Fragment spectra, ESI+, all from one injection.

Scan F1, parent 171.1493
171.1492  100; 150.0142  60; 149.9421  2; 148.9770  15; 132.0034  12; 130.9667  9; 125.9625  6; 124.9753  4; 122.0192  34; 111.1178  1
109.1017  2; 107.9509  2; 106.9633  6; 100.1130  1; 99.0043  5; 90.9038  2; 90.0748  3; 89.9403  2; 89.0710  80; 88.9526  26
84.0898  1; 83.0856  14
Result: Best ion formula, uncertain: C9H19N2O+. This scan alone may not settle the call. Observed at 4.7 min.

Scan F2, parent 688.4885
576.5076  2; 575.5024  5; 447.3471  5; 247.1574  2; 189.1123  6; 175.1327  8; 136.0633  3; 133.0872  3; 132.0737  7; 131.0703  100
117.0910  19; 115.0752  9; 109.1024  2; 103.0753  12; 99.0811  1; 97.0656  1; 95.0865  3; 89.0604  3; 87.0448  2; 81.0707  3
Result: Fragments with one fitting formula: 131.0703 C6H11O3+, 117.0910 C6H13O2+, 115.0752 C6H11O2+, 103.0753 C5H11O2+. No confident formula. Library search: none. Observed at 4.7 min.

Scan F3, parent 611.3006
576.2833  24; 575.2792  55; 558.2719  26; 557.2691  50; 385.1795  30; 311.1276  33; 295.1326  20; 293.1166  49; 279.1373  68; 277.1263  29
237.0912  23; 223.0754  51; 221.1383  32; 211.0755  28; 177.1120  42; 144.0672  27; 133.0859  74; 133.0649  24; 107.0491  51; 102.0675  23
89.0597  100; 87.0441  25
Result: Losses from the precursor: 2 H2O to 575.2792, 3 H2O to 557.2691. Fragments with one fitting formula: 133.0859 C6H13O3+, 107.0491 C7H7O+, 89.0597 C4H9O2+, 87.0441 C4H7O2+. Commonly read as 133.0859 (polyethylene glycol unit), 89.0597 (polyethylene glycol unit), though other structures fit. Tentative formulas, best first: C30H47N2O9S+, score 0.42. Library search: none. Observed at 4.7 min.

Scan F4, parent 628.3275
593.3036  14; 576.2812  57; 575.2788  100 "C38H39O5+"; 558.2711  39; 557.2691  59 "C38H37O4+"; 385.1801  24 "C26H25O3+"; 311.1270  26 "C19H19O4+"; 295.1311  21; 293.1174  36 "C19H17O3+"; 279.1374  47 "C19H19O2+"
277.1222  25 "C19H17O2+"; 237.0947  19; 227.0736  15 "C17H9N+•"; 225.0942  16; 223.0757  60 "C15H11O2+"; 211.0782  19; 187.1116  23 "C13H15O+"; 145.0665  15; 140.0699  15; 133.0649  25 "C9H9O+"
131.0703  23 "C6H11O3+"; 107.0492  52 "C7H7O+"
Result: Likely formula C38H42O7 ([M+NH4]+, ion C38H46NO7+). This scan alone may not settle the call. Observed at 4.7 min.

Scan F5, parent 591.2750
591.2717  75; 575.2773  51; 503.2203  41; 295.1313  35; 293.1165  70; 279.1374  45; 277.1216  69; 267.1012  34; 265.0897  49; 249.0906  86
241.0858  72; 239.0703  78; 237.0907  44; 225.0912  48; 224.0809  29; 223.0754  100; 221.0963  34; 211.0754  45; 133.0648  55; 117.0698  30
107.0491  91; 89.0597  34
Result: Fragments with one fitting formula: 117.0698 C9H9+, 107.0491 C7H7O+, 89.0597 C4H9O2+. Commonly read as 89.0597 (polyethylene glycol unit), though other structures fit. No confident formula. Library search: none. Observed at 4.8 min.

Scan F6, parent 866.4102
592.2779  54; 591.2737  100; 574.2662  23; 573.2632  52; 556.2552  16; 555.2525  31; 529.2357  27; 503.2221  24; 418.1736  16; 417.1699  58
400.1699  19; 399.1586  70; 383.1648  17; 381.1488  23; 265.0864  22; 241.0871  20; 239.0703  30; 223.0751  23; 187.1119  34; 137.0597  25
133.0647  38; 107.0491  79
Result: Fragments with one fitting formula: 137.0597 C8H9O2+, 107.0491 C7H7O+. No confident formula. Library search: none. Observed at 4.8 min.

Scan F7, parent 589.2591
589.2571  85 "precursor"; 572.2510  48; 571.2477  87 "C38H35O5+"; 547.2489  21 "C36H35O5+"; 503.2223  46 "C34H31O4+"; 329.1167  27 "C22H17O3+"; 265.0898  38; 251.1065  26 "C17H15O2+"; 249.0906  42 "C17H13O2+"; 237.0908  29 "C16H13O2+"
235.0762  21 "C16H11O2+"; 225.0910  46 "C15H13O2+"; 223.0754  52 "C15H11O2+"; 213.0909  48 "C14H13O2+"; 211.0753  46 "C14H11O2+"; 199.0753  54 "C13H11O2+"; 187.1117  29 "C13H15O+"; 147.0807  20 "C10H11O+"; 145.0647  21 "C10H9O+"; 133.0649  45 "C9H9O+"
117.0699  18 "C9H9+"; 107.0492  100 "C7H7O+"
Result: Best ion formula, uncertain: C38H37O6+. Observed at 4.8 min.

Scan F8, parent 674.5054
447.3463  14; 437.2015  4; 291.2212  5; 234.1815  4; 233.1747  22 "C12H25O4+"; 177.1147  5; 176.1388  4; 175.1330  39 "C9H19O3+"; 140.0681  6; 133.0861  9 "C6H13O3+"
118.0944  9; 117.0910  100 "C6H13O2+"; 115.0754  26 "C6H11O2+"; 109.1022  4; 102.0687  6; 101.0962  11 "C6H13O+"; 99.0805  9 "C6H11O+"; 97.0658  5; 95.0867  3; 89.0597  13 "C4H9O2+"
87.0449  6 "C4H7O2+"; 81.0707  4 "C6H9+"
Result: [M+NH4]+ of C33H68O12; best candidate, uncertain: PPG (11), CC(O)COC(C)COC(C)COC(C)COC(C)COC(C)COC(C)COC(C)COC(C)COC(C)COC(C)CO. Class: Organooxygen compounds. Observed at 4.8 min.
Ranked candidates for C33H68O12 [M+NH4]+: PPG (11), CC(O)COC(C)COC(C)COC(C)COC(C)COC(C)COC(C)COC(C)COC(C)COC(C)COC(C)CO, p=0.53; not listed, p=0.47

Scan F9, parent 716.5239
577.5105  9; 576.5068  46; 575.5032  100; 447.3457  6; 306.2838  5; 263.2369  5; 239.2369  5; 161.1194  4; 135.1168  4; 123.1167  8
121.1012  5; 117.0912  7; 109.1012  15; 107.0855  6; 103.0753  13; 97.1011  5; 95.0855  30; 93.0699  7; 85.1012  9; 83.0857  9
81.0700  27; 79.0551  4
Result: Composition C36H75O13+; not identified further. What was isolated is the M+1 isotope of that ion. Observed at 4.9 min.

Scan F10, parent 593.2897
576.2828  54; 575.2786  100 "C38H39O5+"; 311.1268  96 "C19H19O4+"; 293.1168  55 "C19H17O3+"; 279.1371  58 "C19H19O2+"; 277.1216  32 "C19H17O2+"; 267.1012  46 "C17H15O3+"; 265.0897  52; 249.0908  56 "C17H13O2+"; 241.0859  35 "C15H13O3+"
239.0701  97 "C15H11O3+"; 237.0907  44 "C16H13O2+"; 225.0907  28 "C15H13O2+"; 223.0755  81 "C15H11O2+"; 211.0753  74 "C14H11O2+"; 187.1117  26 "C13H15O+"; 151.0389  27 "C8H7O3+"; 133.0858  33; 133.0647  47 "C9H9O+"; 131.0491  32 "C9H7O+"
107.0491  59 "C7H7O+"; 89.0597  35
Result: Best ion formula, uncertain: C38H41O6+. Observed at 4.9 min.

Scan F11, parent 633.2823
633.2822  100 "precursor"; 615.2838  2; 605.3915  1; 165.0567  1; 147.0442  2 "C9H7O2+"; 140.0688  1; 133.0873  2; 119.0867  1; 109.1023  1; 107.0864  1 "C8H11+"
95.0859  1 "C7H11+"; 89.0597  2; 87.0449  1 "C4H7O2+"; 81.0708  1 "C6H9+"
Result: Best ion formula, uncertain: C38H42NaO7+. This ion alone may not settle the call. Observed at 4.9 min.

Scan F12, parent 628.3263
593.2897  14 "C38H41O6+"; 576.2825  63; 575.2793  100 "C38H39O5+"; 557.2697  13 "C38H37O4+"; 447.3480  13; 398.1895  13; 311.1269  18 "C19H19O4+"; 295.1317  29; 293.1174  14 "C19H17O3+"; 279.1375  22 "C19H19O2+"
277.1216  27 "C19H17O2+"; 249.0949  23; 239.0702  23 "C15H11O3+"; 227.0703  26 "C14H11O3+"; 225.0911  14 "C15H13O2+"; 224.0853  14; 223.0752  38 "C15H11O2+"; 211.0755  19 "C14H11O2+"; 187.1115  16 "C13H15O+"; 133.0649  17 "C9H9O+"
107.0492  25 "C7H7O+"; 81.0699  13 "C6H9+"
Result: Likely formula C38H42O7 ([M+NH4]+, ion C38H46NO7+). This scan alone may not settle the call. Observed at 4.9 min.

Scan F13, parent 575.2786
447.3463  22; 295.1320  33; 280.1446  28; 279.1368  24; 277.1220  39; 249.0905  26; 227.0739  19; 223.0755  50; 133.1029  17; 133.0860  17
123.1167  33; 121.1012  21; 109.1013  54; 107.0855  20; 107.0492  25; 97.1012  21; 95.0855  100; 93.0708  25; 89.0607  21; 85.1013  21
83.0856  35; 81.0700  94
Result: Fragments with one fitting formula: 133.0860 C6H13O3+, 123.1167 C9H15+, 121.1012 C9H13+, 109.1013 C8H13+, 107.0855 C8H11+, 107.0492 C7H7O+, 97.1012 C7H13+, 95.0855 C7H11+, 85.1013 C6H13+, 83.0856 C6H11+, 81.0700 C6H9+. Commonly read as 133.0860 (polyethylene glycol unit), though other structures fit. Tentative formulas, best first: C30H43N2O7S+, score 0.17. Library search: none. Observed at 4.9 min.

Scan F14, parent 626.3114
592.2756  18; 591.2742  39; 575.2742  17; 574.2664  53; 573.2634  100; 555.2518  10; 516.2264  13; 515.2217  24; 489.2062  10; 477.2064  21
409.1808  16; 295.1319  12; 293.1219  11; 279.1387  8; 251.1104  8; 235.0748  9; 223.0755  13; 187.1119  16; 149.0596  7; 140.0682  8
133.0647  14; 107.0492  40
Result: Losses from the precursor: H2O + NH3 to 591.2742. Fragments with one fitting formula: 107.0492 C7H7O+. No confident formula. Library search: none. Observed at 4.9 min.

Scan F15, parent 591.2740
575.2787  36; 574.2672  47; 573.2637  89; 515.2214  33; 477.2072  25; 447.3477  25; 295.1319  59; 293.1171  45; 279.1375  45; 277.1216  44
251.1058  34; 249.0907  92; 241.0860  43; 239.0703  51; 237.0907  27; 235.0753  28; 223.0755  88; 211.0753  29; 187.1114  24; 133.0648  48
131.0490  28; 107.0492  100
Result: Losses from the precursor: H2O to 573.2637. Tentative formulas, best first: C38H39O6+, score 0.76. If C38H39O6+: fragments: 573.2637 C38H37O5+, 515.2214 C35H31O4+, 477.2072 C32H29O4+, 295.1319 C19H19O3+, 293.1171 C19H17O3+, 279.1375 C19H19O2+, 277.1216 C19H17O2+, 251.1058 C17H15O2+, 249.0907 C17H13O2+, 241.0860 C15H13O3+, 239.0703 C15H11O3+, 237.0907 C16H13O2+, 235.0753 C16H11O2+, 223.0755 C15H11O2+, 211.0753 C14H11O2+, 187.1114 C13H15O+, 133.0648 C9H9O+, 131.0490 C9H7O+, 107.0492 C7H7O+. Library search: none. Observed at 5.0 min.

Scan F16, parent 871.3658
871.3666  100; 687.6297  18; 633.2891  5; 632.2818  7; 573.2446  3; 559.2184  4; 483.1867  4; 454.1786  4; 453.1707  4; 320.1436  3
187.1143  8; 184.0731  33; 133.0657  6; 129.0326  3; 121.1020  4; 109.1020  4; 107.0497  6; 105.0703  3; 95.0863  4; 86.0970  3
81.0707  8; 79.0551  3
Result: Fragments with one fitting formula: 107.0497 C7H7O+, 105.0703 C8H9+. No confident formula. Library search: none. Observed at 5.0 min.

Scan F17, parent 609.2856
591.2733  32 "C38H39O6+"; 574.2667  51; 573.2635  100 "C38H37O5+"; 516.2245  22; 515.2207  50 "C35H31O4+"; 309.1112  66 "C19H17O4+"; 295.1321  36 "C19H19O3+"; 293.1166  38 "C19H17O3+"; 279.1373  69 "C19H19O2+"; 277.1219  22 "C19H17O2+"
267.1012  43 "C17H15O3+"; 253.0856  32 "C16H13O3+"; 251.1100  24; 251.0739  22; 237.0909  32 "C16H13O2+"; 235.0755  20 "C16H11O2+"; 223.0755  35 "C15H11O2+"; 211.0752  21 "C14H11O2+"; 187.1116  29 "C13H15O+"; 145.0647  20 "C10H9O+"
133.0648  22 "C9H9O+"; 107.0491  60 "C7H7O+"
Result: Likely formula C38H40O7 ([M+H]+, ion C38H41O7+). Observed at 5.0 min.

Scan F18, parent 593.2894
576.2828  53; 575.2791  100 "C38H39O5+"; 311.1269  75 "C19H19O4+"; 293.1168  51 "C19H17O3+"; 279.1371  54 "C19H19O2+"; 277.1218  32 "C19H17O2+"; 267.1012  36 "C17H15O3+"; 265.0897  37; 263.1464  29; 249.0946  49
241.0858  36 "C15H13O3+"; 239.0701  91 "C15H11O3+"; 237.0907  39 "C16H13O2+"; 225.0906  28 "C15H13O2+"; 224.0814  30; 223.0754  90 "C15H11O2+"; 211.0753  73 "C14H11O2+"; 187.1116  38 "C13H15O+"; 147.0804  33 "C10H11O+"; 133.0648  59 "C9H9O+"
131.0491  34 "C9H7O+"; 107.0491  84 "C7H7O+"
Result: Best ion formula, uncertain: C38H41O6+. Observed at 5.0 min.

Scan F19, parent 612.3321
577.2920  19; 560.2877  36; 559.2849  75 "C38H39O4+"; 409.2164  17 "C29H29O2+"; 395.2007  19 "C28H27O2+"; 385.1795  26 "C26H25O3+"; 279.1375  29 "C19H19O2+"; 263.1428  17 "C19H19O+"; 211.0753  17 "C14H11O2+"; 188.1055  33
187.1118  36 "C13H15O+"; 177.1120  27; 149.0598  15 "C9H9O2+"; 133.0859  72; 133.0648  27 "C9H9O+"; 123.0440  26 "C7H7O2+"; 117.0910  17 "C6H13O2+"; 107.0491  50 "C7H7O+"; 102.0676  19; 89.0597  100
87.0441  23 "C4H7O2+"; 80.0546  16
Result: Likely formula C38H42O6 ([M+NH4]+, ion C38H46NO6+). This scan alone may not settle the call. Observed at 5.1 min.

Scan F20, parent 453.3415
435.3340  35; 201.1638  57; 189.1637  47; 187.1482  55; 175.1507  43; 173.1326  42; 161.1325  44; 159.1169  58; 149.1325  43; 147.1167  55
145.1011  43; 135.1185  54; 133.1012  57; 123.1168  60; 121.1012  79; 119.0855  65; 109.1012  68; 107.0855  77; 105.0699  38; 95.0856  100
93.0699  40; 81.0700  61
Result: Fragments with one fitting formula: 173.1326 C13H17+, 161.1325 C12H17+, 159.1169 C12H15+, 149.1325 C11H17+, 147.1167 C11H15+, 145.1011 C11H13+, 133.1012 C10H13+, 123.1168 C9H15+, 121.1012 C9H13+, 119.0855 C9H11+, 109.1012 C8H13+, 107.0855 C8H11+, 105.0699 C8H9+, 95.0856 C7H11+, 93.0699 C7H9+, 81.0700 C6H9+. Tentative formulas, best first: C23H49O8+, score 0.40; C27H49O3S+, score 0.09. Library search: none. Observed at 5.1 min.

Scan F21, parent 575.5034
575.5034  91 "precursor"; 559.2830  17; 447.3464  20 "C28H47O4+"; 295.1318  21; 279.1374  45; 277.1222  25; 237.0908  16; 223.0754  42; 133.0859  16; 133.0648  17 "C9H9O+"
123.1168  25 "C9H15+"; 109.1012  49 "C8H13+"; 107.0856  19 "C8H11+"; 107.0491  28 "C7H7O+"; 97.1012  17 "C7H13+"; 95.0856  100 "C7H11+"; 93.0699  22 "C7H9+"; 89.0597  21; 85.1013  23 "C6H13+"; 83.0857  30 "C6H11+"
81.0700  93 "C6H9+"; 79.0544  18 "C6H7+"
Result: Likely formula C37H68O5 ([M+H-H2O]+, ion C37H67O4+). Class: Glycerolipids. Observed at 5.2 min.

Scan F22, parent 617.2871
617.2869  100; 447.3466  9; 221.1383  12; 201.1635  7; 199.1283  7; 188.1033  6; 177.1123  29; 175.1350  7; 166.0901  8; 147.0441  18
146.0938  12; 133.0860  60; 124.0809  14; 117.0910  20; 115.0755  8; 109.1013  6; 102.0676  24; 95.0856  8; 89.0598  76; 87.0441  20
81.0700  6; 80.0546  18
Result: Fragments with one fitting formula: 133.0860 C6H13O3+, 117.0910 C6H13O2+, 115.0755 C6H11O2+, 109.1013 C8H13+, 95.0856 C7H11+, 89.0598 C4H9O2+, 87.0441 C4H7O2+, 81.0700 C6H9+. Commonly read as 133.0860 (polyethylene glycol unit), 89.0598 (polyethylene glycol unit), though other structures fit. No confident formula. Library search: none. Observed at 5.2 min.

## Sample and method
Organism or sample type: Zea mays with Bacillus subtilis
MS platform: Q-Exactive
Preparation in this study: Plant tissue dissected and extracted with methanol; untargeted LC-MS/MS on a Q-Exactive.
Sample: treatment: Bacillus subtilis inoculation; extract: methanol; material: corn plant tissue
Dataset: Corn-Bacillus Interaction V
Keywords: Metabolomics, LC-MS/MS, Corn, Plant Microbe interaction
